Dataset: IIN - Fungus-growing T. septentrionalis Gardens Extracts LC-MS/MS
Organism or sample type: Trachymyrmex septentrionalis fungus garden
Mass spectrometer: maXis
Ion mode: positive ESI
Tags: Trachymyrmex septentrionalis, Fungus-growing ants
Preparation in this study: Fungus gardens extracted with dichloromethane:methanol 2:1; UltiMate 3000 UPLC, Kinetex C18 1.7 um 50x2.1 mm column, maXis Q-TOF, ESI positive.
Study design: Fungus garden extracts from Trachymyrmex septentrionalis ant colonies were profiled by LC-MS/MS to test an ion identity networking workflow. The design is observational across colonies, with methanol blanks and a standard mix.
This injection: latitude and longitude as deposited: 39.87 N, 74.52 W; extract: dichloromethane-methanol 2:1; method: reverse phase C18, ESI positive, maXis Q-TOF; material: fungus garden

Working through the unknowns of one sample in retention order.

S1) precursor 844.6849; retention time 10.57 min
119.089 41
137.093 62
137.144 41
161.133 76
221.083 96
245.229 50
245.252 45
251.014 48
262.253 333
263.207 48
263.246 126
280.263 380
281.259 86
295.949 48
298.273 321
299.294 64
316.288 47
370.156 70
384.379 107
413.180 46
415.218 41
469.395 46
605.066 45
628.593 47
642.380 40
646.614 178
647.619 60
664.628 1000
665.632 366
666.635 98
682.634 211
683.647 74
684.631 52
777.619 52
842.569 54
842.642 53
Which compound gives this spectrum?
Tentatively the lipid HexCer 42:1;O4 (C48H93NO10, [M+H]+). Estimated probability 0.59.
Peaks:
  777.619: C47H85O8+ (loss of CH9NO2)
  684.631: C45H82NO3+
  682.634: C42H84NO5+
  664.628: C42H82NO4+
  646.614: C42H80NO3+
  299.294: C19H39O2+
  298.273: C18H36NO2+
  280.263: C18H34NO+
  262.253: C18H32N+
  161.133: C12H17+

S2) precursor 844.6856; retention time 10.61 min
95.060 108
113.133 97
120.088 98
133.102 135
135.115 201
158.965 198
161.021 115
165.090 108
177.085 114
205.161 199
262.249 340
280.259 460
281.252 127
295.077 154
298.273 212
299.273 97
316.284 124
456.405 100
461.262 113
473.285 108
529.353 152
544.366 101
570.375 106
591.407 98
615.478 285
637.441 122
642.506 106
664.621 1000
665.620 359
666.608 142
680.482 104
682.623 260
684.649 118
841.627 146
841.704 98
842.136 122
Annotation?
Likely the lipid HexCer 42:1;O4 (C48H93NO10, [M+H]+).

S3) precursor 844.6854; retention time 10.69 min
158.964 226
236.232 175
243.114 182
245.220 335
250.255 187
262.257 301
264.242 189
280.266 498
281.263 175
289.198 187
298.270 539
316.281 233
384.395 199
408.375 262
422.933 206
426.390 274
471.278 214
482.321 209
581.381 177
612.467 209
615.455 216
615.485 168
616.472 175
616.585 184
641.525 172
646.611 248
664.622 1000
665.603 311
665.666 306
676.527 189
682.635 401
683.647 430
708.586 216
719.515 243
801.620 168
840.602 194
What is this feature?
Likely the lipid HexCer 42:1;O4 (C48H93NO10, [M+H]+).

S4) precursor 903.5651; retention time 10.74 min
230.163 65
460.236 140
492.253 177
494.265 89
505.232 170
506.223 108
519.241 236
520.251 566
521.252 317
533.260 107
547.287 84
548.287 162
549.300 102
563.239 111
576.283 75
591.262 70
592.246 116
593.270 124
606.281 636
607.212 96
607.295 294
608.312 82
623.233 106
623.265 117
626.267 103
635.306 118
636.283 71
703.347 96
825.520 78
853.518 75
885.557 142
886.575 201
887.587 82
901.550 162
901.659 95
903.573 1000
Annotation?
Mass differences fit H2O to 885.557, C6H6 to 825.520.

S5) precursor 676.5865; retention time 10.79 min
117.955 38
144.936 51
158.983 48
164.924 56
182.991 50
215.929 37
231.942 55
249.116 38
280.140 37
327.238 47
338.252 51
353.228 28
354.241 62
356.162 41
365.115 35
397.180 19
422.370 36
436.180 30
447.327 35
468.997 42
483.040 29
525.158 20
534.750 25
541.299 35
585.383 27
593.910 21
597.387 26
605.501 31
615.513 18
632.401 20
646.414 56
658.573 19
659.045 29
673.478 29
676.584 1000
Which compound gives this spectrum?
The ion is C40H79NNaO5+. Another ion of the same compound would help confirm this.

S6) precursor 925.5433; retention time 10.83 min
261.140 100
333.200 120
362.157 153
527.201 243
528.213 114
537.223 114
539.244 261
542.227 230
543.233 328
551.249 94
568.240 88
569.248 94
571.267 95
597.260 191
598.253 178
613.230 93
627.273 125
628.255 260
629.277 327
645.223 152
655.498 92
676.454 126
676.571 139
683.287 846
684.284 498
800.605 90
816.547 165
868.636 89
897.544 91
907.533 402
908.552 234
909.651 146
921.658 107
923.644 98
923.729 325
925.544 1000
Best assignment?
Mass differences fit H2O to 907.533, CO to 897.544.

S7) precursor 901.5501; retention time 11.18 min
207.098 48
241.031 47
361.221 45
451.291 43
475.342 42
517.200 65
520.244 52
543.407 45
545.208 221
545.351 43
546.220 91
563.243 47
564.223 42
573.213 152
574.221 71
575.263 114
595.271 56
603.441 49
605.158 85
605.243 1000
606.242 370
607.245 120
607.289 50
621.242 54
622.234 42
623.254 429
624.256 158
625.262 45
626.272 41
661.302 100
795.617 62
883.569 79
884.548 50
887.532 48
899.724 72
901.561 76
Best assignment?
C55H73N4O7+; most likely C55H72N4O7 as [M+H]+. No structure assigned. Estimated probability 0.81.
Possible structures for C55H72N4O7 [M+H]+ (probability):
  C=Cc1c(C)c2cc3nc(c4c5[nH]c(cc6nc(cc1[nH]2)C(C=O)=C6CC)c(C)c5C(=O)C4(O)C(=O)OC)C(CCC(=O)OCC=C(C)CCCC(C)CCCC(C)CCCC(C)C)C3C 0.27
  C=CC1=C(C)C2=NC1=CC1=NC(=CC3=NC4=C(C5=NC(=C2)C(C)C5CCC(=O)OCC=C(C)CCCC(C)CCCC(C)CCCC(C)C)C2(C(=O)OC)OOC2(O)C4=C3C)C(CC)=C1C 0.04
  something else 0.69
Peaks:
  887.532: C54H71N4O7+ (loss of CH2)
  661.302: C39H41N4O6+
  625.262: C35H37N4O7+
  623.254: C35H35N4O7+
  607.289: C36H39N4O5+
  605.243: C35H33N4O6+
  595.271: C37H39O7+
  575.263: C35H35N4O4+
  574.221: C36H32NO6+
  573.213: C34H29N4O5+
  563.243: C36H35O6+
  546.220: C30H32N3O7+
  545.208: C34H29N2O5+
  451.291: C23H39N4O5+
  207.098: C7H15N2O5+

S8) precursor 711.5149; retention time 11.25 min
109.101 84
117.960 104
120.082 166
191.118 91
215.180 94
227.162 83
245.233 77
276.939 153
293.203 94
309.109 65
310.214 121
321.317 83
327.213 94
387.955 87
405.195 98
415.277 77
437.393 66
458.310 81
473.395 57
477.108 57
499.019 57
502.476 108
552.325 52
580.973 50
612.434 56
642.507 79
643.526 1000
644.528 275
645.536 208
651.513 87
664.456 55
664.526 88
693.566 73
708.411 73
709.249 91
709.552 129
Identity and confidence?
Small ions: 120.082 C8H10N+, 109.101 C8H13+.

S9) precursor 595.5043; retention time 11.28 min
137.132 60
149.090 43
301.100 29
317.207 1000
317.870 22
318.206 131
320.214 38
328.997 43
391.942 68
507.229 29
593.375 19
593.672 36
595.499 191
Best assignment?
Tentative formulas, best first: C35H67N2O5+, score 0.18.

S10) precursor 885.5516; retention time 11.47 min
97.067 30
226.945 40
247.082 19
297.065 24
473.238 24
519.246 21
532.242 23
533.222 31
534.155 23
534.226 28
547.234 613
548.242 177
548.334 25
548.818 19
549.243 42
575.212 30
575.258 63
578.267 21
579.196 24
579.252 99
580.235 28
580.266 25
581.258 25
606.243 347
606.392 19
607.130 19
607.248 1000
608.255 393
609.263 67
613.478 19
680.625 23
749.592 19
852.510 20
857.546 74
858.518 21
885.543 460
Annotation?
C55H73N4O6+; most likely C55H72N4O6 as [M+H]+. No structure assigned.

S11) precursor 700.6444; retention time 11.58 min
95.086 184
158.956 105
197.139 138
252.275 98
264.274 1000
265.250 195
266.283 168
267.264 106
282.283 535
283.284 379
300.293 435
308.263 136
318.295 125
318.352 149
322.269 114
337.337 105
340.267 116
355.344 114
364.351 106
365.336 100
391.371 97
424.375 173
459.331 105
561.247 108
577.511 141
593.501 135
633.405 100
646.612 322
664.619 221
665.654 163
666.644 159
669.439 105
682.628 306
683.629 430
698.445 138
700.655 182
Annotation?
The ion is C42H86NO6+. Some main peaks are unassigned, so the spectrum may be mixed.

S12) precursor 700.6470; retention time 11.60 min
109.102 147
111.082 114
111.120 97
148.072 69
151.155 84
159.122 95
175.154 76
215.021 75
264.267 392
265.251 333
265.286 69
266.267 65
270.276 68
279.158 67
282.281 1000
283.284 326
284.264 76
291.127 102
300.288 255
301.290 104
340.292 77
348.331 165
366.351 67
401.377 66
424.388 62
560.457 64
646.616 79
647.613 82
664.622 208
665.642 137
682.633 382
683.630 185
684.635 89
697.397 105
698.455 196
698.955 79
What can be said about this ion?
Tentative composition C42H86NO6+. Estimated probability 0.84.
Peaks:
  682.633: C42H84NO5+ (loss of H2O)
  664.622: C42H82NO4+ (loss of 2 H2O)
  646.616: C42H80NO3+ (loss of 3 H2O)
  300.288: C18H38NO2+
  282.281: C18H36NO+
  265.251: C18H33O+
  264.267: C18H34N+
  111.082: C7H11O+
  109.102: C8H13+

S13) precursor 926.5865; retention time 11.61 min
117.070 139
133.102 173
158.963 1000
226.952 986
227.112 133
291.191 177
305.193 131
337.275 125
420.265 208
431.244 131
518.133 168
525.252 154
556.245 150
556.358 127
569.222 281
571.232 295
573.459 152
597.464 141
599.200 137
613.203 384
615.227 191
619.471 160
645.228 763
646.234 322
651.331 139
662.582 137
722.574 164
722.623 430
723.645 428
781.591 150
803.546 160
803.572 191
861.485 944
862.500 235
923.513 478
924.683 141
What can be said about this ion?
Small ions: 133.102 C10H13+, 117.070 C9H9+.

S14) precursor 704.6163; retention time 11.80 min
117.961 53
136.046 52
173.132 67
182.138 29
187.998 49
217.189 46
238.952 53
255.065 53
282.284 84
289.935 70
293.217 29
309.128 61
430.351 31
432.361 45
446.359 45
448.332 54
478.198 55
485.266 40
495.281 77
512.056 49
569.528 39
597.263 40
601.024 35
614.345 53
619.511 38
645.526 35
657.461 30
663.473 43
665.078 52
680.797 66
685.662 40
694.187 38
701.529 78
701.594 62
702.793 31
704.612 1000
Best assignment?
Tentative composition C42H83NNaO5+. Another ion of the same compound would help confirm this.

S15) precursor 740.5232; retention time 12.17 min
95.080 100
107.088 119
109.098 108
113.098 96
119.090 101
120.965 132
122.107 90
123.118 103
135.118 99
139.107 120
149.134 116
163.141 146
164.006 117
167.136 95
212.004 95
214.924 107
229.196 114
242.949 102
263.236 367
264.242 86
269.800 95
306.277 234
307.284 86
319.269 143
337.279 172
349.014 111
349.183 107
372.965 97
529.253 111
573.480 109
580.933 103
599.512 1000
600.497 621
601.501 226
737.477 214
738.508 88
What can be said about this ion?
The ion is C41H75NO8P+.

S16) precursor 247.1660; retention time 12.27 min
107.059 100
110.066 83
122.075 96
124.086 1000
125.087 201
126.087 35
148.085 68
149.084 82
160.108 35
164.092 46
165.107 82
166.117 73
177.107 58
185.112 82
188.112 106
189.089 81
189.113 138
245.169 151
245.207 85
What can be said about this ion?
The ion is C12H19N6+. This scan alone may not settle the call. Estimated probability 0.96.
Peaks:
  189.113: C10H13N4+ (loss of C2H6N2)
  189.089: C8H9N6+ (loss of C4H10)
  164.092: C7H10N5+ (loss of C5H9N)
  124.086: C6H10N3+

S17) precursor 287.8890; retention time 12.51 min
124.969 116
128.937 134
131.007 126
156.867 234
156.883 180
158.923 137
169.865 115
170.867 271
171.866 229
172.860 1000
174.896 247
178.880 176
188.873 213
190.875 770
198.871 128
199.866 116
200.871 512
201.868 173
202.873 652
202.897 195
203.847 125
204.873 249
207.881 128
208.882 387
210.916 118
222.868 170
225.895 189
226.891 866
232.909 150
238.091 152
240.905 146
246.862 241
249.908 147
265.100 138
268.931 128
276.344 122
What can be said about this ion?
Tentative composition C4H5Cl2KNO5S+. This scan alone may not settle the call. Some main peaks are unassigned, so the spectrum may be mixed.
